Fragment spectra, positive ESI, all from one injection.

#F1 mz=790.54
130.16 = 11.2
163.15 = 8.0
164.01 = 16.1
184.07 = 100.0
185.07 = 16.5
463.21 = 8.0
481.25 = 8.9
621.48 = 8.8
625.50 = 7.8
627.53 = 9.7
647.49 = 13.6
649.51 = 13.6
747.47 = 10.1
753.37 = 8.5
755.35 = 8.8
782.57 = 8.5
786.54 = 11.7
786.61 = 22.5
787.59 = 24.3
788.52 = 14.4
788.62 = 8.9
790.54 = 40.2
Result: Best ion formula, uncertain: C45H77NO8P+. tR 52.5 min.

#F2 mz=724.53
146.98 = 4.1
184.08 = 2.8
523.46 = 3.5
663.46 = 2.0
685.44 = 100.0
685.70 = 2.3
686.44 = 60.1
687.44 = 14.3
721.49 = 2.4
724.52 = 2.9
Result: Best ion formula, uncertain: C39H76NNaO7P+. Another ion of the same compound would help confirm this. tR 51.1 min.

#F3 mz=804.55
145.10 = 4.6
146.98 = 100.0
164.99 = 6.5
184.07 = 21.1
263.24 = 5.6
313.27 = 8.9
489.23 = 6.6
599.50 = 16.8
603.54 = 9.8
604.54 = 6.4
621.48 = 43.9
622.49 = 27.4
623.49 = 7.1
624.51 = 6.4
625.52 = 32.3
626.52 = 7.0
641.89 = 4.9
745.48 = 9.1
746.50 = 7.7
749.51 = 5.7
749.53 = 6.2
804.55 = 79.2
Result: Best ion formula, uncertain: C46H79NO8P+. tR 50.8 min.

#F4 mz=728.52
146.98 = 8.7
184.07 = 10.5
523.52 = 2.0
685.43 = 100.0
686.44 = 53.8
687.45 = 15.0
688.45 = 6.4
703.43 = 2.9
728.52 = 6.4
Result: Best ion formula, uncertain: C38H76NNaO8P+. Another ion of the same compound would help confirm this. tR 51.4 min.

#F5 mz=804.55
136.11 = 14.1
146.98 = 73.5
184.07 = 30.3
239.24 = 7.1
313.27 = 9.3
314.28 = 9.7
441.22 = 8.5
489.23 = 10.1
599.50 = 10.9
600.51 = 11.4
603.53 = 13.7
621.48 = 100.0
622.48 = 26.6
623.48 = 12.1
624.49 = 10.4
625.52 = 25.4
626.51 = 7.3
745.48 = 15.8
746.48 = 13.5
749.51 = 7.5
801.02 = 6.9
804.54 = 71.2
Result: Probably PC 38:7, C46H78NO8P, as [M+H]+. tR 51.8 min.

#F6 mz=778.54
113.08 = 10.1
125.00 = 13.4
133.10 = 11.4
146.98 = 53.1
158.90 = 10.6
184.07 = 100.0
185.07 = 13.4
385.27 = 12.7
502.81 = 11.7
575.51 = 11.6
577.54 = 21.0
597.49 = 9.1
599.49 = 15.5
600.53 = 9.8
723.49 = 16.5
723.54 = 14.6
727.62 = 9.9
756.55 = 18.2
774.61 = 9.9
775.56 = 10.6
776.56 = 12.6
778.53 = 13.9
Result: Probably PC 36:6, C44H76NO8P, as [M+H]+. tR 50.4 min.

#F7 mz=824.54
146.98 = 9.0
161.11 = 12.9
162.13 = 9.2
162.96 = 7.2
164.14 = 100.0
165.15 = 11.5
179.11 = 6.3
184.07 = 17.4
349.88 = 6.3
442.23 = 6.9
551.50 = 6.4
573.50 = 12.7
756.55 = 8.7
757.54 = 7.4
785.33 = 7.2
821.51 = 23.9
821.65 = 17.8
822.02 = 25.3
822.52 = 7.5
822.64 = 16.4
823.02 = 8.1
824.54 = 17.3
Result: Best ion formula, uncertain: C43H80NNaO10P+. Another ion of the same compound would help confirm this. tR 51.7 min.

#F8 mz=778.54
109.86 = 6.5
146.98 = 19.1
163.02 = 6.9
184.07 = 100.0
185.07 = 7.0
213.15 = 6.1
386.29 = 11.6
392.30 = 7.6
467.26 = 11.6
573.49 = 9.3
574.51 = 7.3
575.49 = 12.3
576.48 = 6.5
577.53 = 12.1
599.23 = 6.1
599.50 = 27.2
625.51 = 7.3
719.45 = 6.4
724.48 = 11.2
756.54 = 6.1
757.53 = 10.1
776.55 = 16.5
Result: C44H77NO8P+; most likely C44H76NO8P as [M+H]+. No structure assigned. Class: Glycerophospholipids. tR 50.8 min.

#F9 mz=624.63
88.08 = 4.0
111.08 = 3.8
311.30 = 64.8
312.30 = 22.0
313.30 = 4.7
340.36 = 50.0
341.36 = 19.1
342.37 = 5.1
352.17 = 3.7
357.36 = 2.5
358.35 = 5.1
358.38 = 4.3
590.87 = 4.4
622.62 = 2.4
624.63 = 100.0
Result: Tentatively 2-[2-hydroxyethyl(octadecyl)amino]ethyl octadecanoate, CCCCCCCCCCCCCCCCCCN(CCO)CCOC(=O)CCCCCCCCCCCCCCCCC or a related isomer (C40H81NO3, [M+H]+). tR 50.3 min.
Ranked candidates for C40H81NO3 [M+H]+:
  2-[2-hydroxyethyl(octadecyl)amino]ethyl octadecanoate, CCCCCCCCCCCCCCCCCCN(CCO)CCOC(=O)CCCCCCCCCCCCCCCCC (0.69)
  not listed (0.31)

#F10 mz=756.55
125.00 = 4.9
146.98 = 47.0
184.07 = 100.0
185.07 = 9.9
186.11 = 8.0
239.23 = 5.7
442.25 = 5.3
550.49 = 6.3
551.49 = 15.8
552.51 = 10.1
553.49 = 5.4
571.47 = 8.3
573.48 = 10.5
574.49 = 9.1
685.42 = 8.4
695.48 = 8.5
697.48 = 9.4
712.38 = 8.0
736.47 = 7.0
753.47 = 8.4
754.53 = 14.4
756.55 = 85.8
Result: C42H79NO8P+; most likely C42H78NO8P as [M+H]+. No structure assigned. tR 51.7 min.

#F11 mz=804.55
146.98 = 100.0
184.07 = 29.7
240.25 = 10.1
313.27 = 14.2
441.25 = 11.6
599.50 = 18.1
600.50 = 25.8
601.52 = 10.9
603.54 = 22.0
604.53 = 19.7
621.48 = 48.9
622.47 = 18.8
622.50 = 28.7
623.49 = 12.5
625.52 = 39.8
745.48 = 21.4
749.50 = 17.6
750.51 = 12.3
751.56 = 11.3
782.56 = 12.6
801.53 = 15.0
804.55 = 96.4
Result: Best ion formula, uncertain: C46H79NO8P+. tR 50.2 min.

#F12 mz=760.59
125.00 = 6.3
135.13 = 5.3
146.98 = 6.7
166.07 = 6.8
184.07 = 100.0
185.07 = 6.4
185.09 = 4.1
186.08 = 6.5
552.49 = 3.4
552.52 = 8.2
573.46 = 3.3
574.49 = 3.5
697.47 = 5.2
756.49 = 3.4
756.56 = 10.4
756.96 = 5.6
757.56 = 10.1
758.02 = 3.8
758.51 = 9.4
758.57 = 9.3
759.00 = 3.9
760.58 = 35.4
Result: Probably PC 34:1, C42H82NO8P, as [M+H]+. tR 53.0 min.

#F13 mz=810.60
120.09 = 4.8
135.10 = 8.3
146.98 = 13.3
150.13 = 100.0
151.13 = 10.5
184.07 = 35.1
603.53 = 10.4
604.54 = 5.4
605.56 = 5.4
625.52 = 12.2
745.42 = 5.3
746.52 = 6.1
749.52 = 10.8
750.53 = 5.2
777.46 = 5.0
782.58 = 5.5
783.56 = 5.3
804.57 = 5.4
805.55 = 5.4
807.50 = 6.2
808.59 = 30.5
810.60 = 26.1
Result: C46H85NO8P+; most likely C46H84NO8P as [M+H]+. No structure assigned. Class: Glycerophospholipids. tR 53.2 min.

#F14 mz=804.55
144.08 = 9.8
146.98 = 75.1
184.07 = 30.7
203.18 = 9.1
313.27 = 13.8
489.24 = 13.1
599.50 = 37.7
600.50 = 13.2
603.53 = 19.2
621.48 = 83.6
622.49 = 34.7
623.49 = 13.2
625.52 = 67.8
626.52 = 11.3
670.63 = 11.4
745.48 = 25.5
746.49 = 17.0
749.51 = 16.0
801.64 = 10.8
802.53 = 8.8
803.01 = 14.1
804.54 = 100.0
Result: Probably PC 38:7, C46H78NO8P, as [M+H]+. tR 52.8 min.

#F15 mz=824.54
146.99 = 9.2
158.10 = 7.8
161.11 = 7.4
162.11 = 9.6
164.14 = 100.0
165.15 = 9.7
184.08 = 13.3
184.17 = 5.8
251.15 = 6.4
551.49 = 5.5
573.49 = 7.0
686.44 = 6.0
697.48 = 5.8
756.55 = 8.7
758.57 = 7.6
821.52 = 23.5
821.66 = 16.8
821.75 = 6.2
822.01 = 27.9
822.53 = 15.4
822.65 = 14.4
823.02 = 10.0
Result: Best ion formula, uncertain: C43H80NNaO10P+. Another ion of the same compound would help confirm this. tR 51.7 min.

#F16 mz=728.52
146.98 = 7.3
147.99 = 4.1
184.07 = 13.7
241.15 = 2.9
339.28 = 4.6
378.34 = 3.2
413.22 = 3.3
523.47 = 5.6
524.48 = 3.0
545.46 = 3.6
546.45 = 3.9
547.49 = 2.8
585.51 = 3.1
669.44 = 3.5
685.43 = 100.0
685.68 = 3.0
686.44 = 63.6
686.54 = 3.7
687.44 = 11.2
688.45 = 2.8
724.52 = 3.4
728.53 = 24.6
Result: Composition C38H76NNaO8P+; not identified further. Another ion of the same compound would help confirm this. tR 50.9 min.

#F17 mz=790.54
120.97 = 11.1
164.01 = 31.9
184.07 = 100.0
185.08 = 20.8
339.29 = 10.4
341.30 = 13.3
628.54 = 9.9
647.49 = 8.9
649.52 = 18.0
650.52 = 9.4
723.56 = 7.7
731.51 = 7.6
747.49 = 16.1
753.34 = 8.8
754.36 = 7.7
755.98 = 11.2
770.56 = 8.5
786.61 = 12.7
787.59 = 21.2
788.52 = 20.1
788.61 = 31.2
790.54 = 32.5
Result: Best ion formula, uncertain: C45H77NO8P+. Class: Glycerophospholipids. tR 52.6 min.

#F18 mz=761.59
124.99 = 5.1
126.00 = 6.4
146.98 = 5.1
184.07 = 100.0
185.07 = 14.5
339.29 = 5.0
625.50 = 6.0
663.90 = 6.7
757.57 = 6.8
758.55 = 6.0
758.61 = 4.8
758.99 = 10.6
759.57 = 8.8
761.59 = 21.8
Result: Tentatively the lipid PC 34:1 (C42H82NO8P, [M+H]+). The selected precursor is its M+1 isotope peak. tR 53.3 min.

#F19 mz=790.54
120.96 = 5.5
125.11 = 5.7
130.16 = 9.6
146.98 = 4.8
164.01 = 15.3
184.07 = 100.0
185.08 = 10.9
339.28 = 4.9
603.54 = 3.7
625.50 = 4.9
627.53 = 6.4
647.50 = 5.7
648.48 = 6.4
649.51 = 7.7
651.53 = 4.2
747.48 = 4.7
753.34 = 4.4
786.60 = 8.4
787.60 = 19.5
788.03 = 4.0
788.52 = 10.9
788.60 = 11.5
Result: Best ion formula, uncertain: C45H77NO8P+. tR 51.7 min.

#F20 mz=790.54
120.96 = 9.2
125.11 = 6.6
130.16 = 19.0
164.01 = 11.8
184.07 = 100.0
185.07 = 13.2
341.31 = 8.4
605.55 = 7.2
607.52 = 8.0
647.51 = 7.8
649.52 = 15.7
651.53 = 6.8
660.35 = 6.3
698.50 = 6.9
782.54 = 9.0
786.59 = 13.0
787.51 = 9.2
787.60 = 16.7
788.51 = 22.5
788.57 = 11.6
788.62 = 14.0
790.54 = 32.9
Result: Best ion formula, uncertain: C45H77NO8P+. tR 51.8 min.

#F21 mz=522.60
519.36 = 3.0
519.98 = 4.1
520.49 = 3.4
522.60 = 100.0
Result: Best ion formula, uncertain: C36H76N+. tR 51.0 min.

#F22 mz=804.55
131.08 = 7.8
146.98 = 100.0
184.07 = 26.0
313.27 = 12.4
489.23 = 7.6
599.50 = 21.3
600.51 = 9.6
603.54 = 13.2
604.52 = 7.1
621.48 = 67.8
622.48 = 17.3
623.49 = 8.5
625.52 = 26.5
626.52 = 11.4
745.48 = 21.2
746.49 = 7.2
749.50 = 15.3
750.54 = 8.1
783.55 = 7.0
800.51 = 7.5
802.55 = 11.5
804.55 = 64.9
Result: C46H79NO8P+; most likely C46H78NO8P as [M+H]+. No structure assigned. Class: Glycerophospholipids. tR 52.3 min.

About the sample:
Sample origin: Homo sapiens
MS platform: maXis
Study design: Metabolomics of human cystic fibrosis lung tissue samples analysed by mass spectrometry.
Run details: clinical group: cystic fibrosis; method: maXis instrument; material: lung tissue
Title: CysticFibrosis LungTissue
Tags: Cysticn Fibrosis, lung
